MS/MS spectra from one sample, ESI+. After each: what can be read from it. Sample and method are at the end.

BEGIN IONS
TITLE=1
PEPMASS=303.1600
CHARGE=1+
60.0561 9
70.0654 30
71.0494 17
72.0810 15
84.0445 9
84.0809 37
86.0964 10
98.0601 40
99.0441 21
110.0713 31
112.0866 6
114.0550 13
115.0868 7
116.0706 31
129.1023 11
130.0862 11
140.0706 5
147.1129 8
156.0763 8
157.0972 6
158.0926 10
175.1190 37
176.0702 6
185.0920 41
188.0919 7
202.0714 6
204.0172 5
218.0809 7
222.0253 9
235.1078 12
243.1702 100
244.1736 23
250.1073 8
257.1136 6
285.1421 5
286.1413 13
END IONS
Low-mass fragments fit 158.0926 C6H12N3O2+, 157.0972 C7H13N2O2+, 156.0763 C6H10N3O2+, 147.1129 C6H15N2O2+, 130.0862 C6H12NO2+, 129.1023 C6H13N2O+, 116.0706 C5H10NO2+, 115.0868 C5H11N2O+, 114.0550 C5H8NO2+, 112.0866 C5H10N3+, 110.0713 C5H8N3+, 99.0441 C5H7O2+, 98.0601 C5H8NO+, 86.0964 C5H12N+, 84.0809 C5H10N+, 84.0445 C4H6NO+, 72.0810 C4H10N+, 71.0494 C4H7O+, 70.0654 C4H8N+. Commonly read as 110.0713 (histidine immonium), 84.0809 (lysine or pipecolate immonium), 70.0654 (proline immonium), though other structures fit. RT 25 s.

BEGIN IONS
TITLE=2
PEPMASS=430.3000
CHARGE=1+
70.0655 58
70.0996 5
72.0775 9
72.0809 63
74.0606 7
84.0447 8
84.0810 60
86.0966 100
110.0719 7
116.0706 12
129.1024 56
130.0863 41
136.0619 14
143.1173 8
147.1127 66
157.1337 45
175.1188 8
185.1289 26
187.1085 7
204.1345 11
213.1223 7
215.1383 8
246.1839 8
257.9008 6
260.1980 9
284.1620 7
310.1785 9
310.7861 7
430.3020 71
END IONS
Tentatively CCC(C)C(N)C(=O)NC(C(=O)NC(C)C(=O)NC(CCCCN)C(=O)O)C(C)C or a related isomer (C20H39N5O5, [M+H]+). Likely class: Polypeptides. RT 36 s.
Peaks: 430.3020 C20H40N5O5+ (precursor); 215.1383 C10H19N2O3+; 204.1345 C8H18N3O3+; 187.1085 C8H15N2O3+; 185.1289 C9H17N2O2+; 175.1188 C6H15N4O2+; 157.1337 C8H17N2O+; 147.1127 C6H15N2O2+; 143.1173 C7H15N2O+; 136.0619 C5H6N5+; 130.0863 C6H12NO2+; 129.1024 C6H13N2O+; 116.0706 C5H10NO2+; 110.0719 C5H8N3+; 86.0966 C5H12N+; 84.0810 C5H10N+; 84.0447 C4H6NO+; 74.0606 C3H8NO+; 72.0809 C4H10N+; 70.0655 C4H8N+

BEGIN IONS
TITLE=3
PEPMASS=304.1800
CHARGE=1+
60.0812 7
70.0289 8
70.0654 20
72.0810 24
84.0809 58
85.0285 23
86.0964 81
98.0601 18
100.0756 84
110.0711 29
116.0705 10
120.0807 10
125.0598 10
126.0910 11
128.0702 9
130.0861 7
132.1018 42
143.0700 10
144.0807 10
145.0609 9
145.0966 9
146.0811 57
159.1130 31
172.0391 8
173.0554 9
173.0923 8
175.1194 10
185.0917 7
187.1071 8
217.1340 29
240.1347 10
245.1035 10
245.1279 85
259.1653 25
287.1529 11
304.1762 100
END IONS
Mass differences fit NH3 to 287.1529. Low-mass fragments fit 159.1130 C7H15N2O2+, 145.0966 C6H13N2O2+, 144.0807 C10H10N+, 132.1018 C6H14NO2+, 130.0861 C6H12NO2+, 126.0910 C7H12NO+, 125.0598 C7H9O2+, 120.0807 C8H10N+, 116.0705 C5H10NO2+, 110.0711 C5H8N3+, 100.0756 C5H10NO+, 98.0601 C5H8NO+, 86.0964 C5H12N+, 85.0285 C4H5O2+, 84.0809 C5H10N+, 72.0810 C4H10N+, 70.0654 C4H8N+, 70.0289 C3H4NO+, 60.0812 C3H10N+. Commonly read as 110.0711 (histidine immonium), 86.0964 (leucine or isoleucine immonium), 85.0285 (the acylcarnitine marker), though other structures fit. RT 47 s.

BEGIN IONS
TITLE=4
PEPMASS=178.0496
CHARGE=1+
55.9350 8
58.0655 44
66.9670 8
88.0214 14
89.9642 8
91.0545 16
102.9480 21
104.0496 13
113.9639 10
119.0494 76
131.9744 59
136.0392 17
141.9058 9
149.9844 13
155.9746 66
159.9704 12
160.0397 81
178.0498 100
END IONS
Composition C9H8NO3+; not identified further. RT 10 s.

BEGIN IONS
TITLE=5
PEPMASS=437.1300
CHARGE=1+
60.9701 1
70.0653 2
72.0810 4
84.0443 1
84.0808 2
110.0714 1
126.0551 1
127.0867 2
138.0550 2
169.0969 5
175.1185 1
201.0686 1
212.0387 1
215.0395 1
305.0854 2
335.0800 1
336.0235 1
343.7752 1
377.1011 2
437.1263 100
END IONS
Low-mass fragments fit 169.0969 C8H13N2O2+, 138.0550 C7H8NO2+, 127.0867 C6H11N2O+, 126.0551 C6H8NO2+, 110.0714 C5H8N3+, 84.0808 C5H10N+, 84.0443 C4H6NO+, 72.0810 C4H10N+, 70.0653 C4H8N+. Commonly read as 110.0714 (histidine immonium), 84.0808 (lysine or pipecolate immonium), 84.0443 (glutamate or glutamine fragment), though other structures fit. Ranked ion formulas (unconfirmed): C19H25N4O4S2+ 0.30. RT 21 s.

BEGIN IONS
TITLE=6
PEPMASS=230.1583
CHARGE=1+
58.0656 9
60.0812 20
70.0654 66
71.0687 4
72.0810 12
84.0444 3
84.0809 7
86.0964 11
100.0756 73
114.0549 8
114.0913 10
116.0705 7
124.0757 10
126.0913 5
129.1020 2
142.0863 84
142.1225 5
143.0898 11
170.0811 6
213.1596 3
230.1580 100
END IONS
Low-mass fragments fit 142.1225 C8H16NO+, 126.0913 C7H12NO+, 114.0913 C6H12NO+, 100.0756 C5H10NO+, 86.0964 C5H12N+, 84.0809 C5H10N+, 72.0810 C4H10N+, 70.0654 C4H8N+, 60.0812 C3H10N+, 58.0656 C3H8N+. Commonly read as 70.0654 (proline immonium), though other structures fit. RT 28 s.

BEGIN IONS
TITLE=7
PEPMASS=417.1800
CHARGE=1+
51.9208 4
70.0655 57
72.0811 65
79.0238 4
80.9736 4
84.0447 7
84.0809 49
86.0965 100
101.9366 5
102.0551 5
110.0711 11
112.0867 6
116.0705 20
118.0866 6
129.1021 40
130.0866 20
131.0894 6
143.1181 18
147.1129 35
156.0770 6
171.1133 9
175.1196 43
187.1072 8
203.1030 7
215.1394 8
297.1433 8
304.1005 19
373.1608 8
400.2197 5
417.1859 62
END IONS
Ranked ion formulas (unconfirmed): C25H25N2O4+ 0.67; C17H29N4O6S+ 0.13. The first would be C25H24N2O4 as [M+H]+. If C25H25N2O4+: peaks explained: 203.1030 C8H15N2O4+, 187.1072 C8H15N2O3+, 171.1133 C8H15N2O2+, 147.1129 C6H15N2O2+, 143.1181 C7H15N2O+, 130.0866 C6H12NO2+, 129.1021 C6H13N2O+, 118.0866 C5H12NO2+, 116.0705 C5H10NO2+, 102.0551 C4H8NO2+, 86.0965 C5H12N+, 84.0809 C5H10N+, 84.0447 C4H6NO+, 72.0811 C4H10N+, 70.0655 C4H8N+. RT 37 s.

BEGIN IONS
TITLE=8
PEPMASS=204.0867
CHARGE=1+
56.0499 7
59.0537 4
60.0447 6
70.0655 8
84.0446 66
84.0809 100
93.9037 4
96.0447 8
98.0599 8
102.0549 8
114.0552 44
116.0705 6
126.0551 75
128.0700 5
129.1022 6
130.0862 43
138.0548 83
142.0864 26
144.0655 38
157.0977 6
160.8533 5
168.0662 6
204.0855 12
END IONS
Tentatively N-acetylglucosamine, CC(=O)NC1C(O)OC(CO)C(O)C1O or a related isomer (C8H15NO6, [M+H-H2O]+). Likely class: Organooxygen compounds. RT 13 s.
Peaks: 204.0855 C8H14NO5+ (precursor); 168.0662 C8H10NO3+ (loss of 2 H2O); 144.0655 C6H10NO3+ (loss of C2H4O2); 142.0864 C7H12NO2+ (loss of CH2O3); 138.0548 C7H8NO2+ (loss of CH6O3); 130.0862 C6H12NO2+ (loss of C2H2O3); 128.0700 C6H10NO2+ (loss of C2H4O3); 126.0551 C6H8NO2+ (loss of C2H6O3); 116.0705 C5H10NO2+ (loss of C3H4O3); 114.0552 C5H8NO2+ (loss of C3H6O3); 102.0549 C4H8NO2+; 98.0599 C5H8NO+; 96.0447 C5H6NO+; 84.0809 C5H10N+; 84.0446 C4H6NO+; 70.0655 C4H8N+; 60.0447 C2H6NO+; 56.0499 C3H6N+
Possible structures (probability): 0.37 N-acetylglucosamine, CC(=O)NC1C(O)OC(CO)C(O)C1O as [M+H-H2O]+; 0.07 CC1=NC2C(O1)OC(CO)C(O)C2O as [M+H]+; 0.05 N-Acetyl-D-Mannosamine, CC(=O)NC(C=O)C(O)C(O)C(O)CO as [M+H-H2O]+; 0.51 not listed

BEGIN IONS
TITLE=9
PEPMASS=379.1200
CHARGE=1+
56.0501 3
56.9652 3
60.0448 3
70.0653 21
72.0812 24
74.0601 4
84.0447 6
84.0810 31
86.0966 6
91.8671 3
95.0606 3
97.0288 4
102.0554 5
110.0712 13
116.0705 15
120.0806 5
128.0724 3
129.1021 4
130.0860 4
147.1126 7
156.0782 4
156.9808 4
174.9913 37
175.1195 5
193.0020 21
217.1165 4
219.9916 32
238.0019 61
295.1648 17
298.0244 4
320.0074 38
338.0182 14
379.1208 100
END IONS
Low-mass fragments fit 147.1126 C6H15N2O2+, 130.0860 C6H12NO2+, 129.1021 C6H13N2O+, 120.0806 C8H10N+, 116.0705 C5H10NO2+, 110.0712 C5H8N3+, 102.0554 C4H8NO2+, 97.0288 C5H5O2+, 95.0606 C5H7N2+, 86.0966 C5H12N+, 84.0810 C5H10N+, 84.0447 C4H6NO+, 74.0601 C3H8NO+, 72.0812 C4H10N+, 70.0653 C4H8N+. Commonly read as 110.0712 (histidine immonium), 84.0810 (lysine or pipecolate immonium), 70.0653 (proline immonium), though other structures fit. RT 26 s.

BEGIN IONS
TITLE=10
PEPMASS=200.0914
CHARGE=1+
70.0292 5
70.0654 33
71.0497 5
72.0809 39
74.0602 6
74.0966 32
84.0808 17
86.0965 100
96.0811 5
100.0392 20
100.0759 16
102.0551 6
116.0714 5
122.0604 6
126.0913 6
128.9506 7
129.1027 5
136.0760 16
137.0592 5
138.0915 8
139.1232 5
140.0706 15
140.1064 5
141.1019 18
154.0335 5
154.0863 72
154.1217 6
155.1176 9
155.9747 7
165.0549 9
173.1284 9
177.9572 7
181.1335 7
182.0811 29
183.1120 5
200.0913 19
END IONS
Composition C9H14NO4+; not identified further. Likely class: Carboxylic acids and derivatives. A better scan would help confirm this. RT 41 s.
Peaks: 200.0913 C9H14NO4+ (precursor); 182.0811 C9H12NO3+ (loss of H2O); 165.0549 C9H9O3+ (loss of H2O + NH3); 154.0863 C8H12NO2+ (loss of CH2O2); 140.0706 C7H10NO2+ (loss of C2H4O2); 138.0915 C8H12NO+ (loss of CH2O3); 137.0592 C8H9O2+ (loss of CH5NO2); 136.0760 C8H10NO+ (loss of CH2O2 + H2O); 126.0913 C7H12NO+ (loss of C2H2O3); 122.0604 C7H8NO+ (loss of C2H6O3); 116.0714 C5H10NO2+ (loss of C4H4O2); 102.0551 C4H8NO2+ (loss of C5H6O2); 100.0759 C5H10NO+; 100.0392 C4H6NO2+; 96.0811 C6H10N+; 86.0965 C5H12N+; 84.0808 C5H10N+; 74.0602 C3H8NO+; 72.0809 C4H10N+; 71.0497 C4H7O+; 70.0654 C4H8N+; 70.0292 C3H4NO+
Possible structures (probability): 0.37 2-(3-carboxypropanoylamino)-3-methylbutanoic acid, CC(C)C(NC(=O)CCC(=O)O)C(=O)O as [M+H-H2O]+; 0.03 2-(2,5-dihydroxypyrrol-1-yl)-3-methylbutanoic acid, CC(C)C(C(=O)O)n1c(O)ccc1O as [M+H]+; 0.60 not listed

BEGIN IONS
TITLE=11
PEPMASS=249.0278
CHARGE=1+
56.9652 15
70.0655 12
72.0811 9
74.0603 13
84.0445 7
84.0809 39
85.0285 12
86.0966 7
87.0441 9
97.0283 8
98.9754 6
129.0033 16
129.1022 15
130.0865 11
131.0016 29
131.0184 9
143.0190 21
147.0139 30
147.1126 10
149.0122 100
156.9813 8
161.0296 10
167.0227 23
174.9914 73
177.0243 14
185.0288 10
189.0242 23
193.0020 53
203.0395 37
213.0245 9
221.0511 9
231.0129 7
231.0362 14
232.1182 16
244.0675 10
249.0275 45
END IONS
Low-mass fragments fit 97.0283 C5H5O2+, 87.0441 C4H7O2+, 85.0285 C4H5O2+, 84.0809 C5H10N+, 84.0445 C4H6NO+, 74.0603 C3H8NO+, 70.0655 C4H8N+. Commonly read as 84.0809 (lysine or pipecolate immonium), though other structures fit. RT 23 s.

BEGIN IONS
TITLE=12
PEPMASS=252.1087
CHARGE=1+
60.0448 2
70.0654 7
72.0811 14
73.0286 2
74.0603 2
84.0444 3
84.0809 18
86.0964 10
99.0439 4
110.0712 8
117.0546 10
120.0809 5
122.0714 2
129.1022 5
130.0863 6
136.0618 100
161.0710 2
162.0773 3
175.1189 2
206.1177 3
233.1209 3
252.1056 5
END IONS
[M+H]+ of C10H13N5O3; probably Deoxyadenosine, Nc1ncnc2c1ncn2C1CC(O)C(CO)O1 or a near isomer. RT 25 s.
Peaks: 136.0618 C5H6N5+; 130.0863 C6H12NO2+; 120.0809 C8H10N+; 117.0546 C5H9O3+; 110.0712 C5H8N3+; 99.0439 C5H7O2+; 84.0809 C5H10N+; 72.0811 C4H10N+; 70.0654 C4H8N+
Possible structures for C10H13N5O3 [M+H]+ (probability): 0.48 Deoxyadenosine, Nc1ncnc2c1ncn2C1CC(O)C(CO)O1; 0.52 not listed

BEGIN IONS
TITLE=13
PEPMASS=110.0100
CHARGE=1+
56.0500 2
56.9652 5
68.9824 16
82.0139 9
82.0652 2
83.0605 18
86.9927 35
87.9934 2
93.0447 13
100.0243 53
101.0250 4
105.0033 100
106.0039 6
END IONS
Unknown. RT 17 s.

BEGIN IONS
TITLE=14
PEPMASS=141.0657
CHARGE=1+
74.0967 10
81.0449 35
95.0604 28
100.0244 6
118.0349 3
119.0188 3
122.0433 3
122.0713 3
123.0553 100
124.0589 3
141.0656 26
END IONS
Tentatively imidazole propionate, O=C(O)CCc1c[nH]cn1 (C6H8N2O2, [M+H]+). Likely class: Azoles. RT 17 s.
Peaks: 141.0656 C6H9N2O2+ (precursor); 123.0553 C6H7N2O+ (loss of H2O); 95.0604 C5H7N2+ (loss of CH2O2); 81.0449 C4H5N2+ (loss of C2H4O2)
Possible structures for C6H8N2O2 [M+H]+ (probability): 0.52 imidazole propionate, O=C(O)CCc1c[nH]cn1; 0.05 2-(1,2-dihydropyrazin-2-yl)acetic acid, O=C(O)CC1C=NC=CN1; 0.43 not listed

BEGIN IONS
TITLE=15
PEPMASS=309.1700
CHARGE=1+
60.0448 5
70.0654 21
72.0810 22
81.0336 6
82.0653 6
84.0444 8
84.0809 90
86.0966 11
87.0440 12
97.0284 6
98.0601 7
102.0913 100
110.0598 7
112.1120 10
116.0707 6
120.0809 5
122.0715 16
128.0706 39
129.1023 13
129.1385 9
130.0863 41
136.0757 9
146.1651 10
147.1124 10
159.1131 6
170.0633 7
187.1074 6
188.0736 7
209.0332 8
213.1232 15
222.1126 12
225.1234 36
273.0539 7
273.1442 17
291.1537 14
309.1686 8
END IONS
Low-mass fragments fit 159.1131 C7H15N2O2+, 147.1124 C6H15N2O2+, 146.1651 C7H20N3+, 136.0757 C8H10NO+, 130.0863 C6H12NO2+, 129.1385 C7H17N2+, 129.1023 C6H13N2O+, 128.0706 C6H10NO2+, 122.0715 C6H8N3+, 120.0809 C8H10N+, 116.0707 C5H10NO2+, 112.1120 C7H14N+, 110.0598 C6H8NO+, 102.0913 C5H12NO+, 98.0601 C5H8NO+, 97.0284 C5H5O2+, 87.0440 C4H7O2+, 86.0966 C5H12N+, 84.0809 C5H10N+, 84.0444 C4H6NO+, 82.0653 C5H8N+, 81.0336 C5H5O+, 72.0810 C4H10N+, 70.0654 C4H8N+, 60.0448 C2H6NO+. Commonly read as 84.0809 (lysine or pipecolate immonium), 70.0654 (proline immonium), though other structures fit. RT 24 s.

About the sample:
Organism or sample type: Homo sapiens
Acquired on: Q Exactive
Preparation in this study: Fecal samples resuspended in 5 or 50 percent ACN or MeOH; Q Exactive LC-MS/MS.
Extract: 50% acetonitrile
Material: feces
Data set: Fecal characterization test dataset
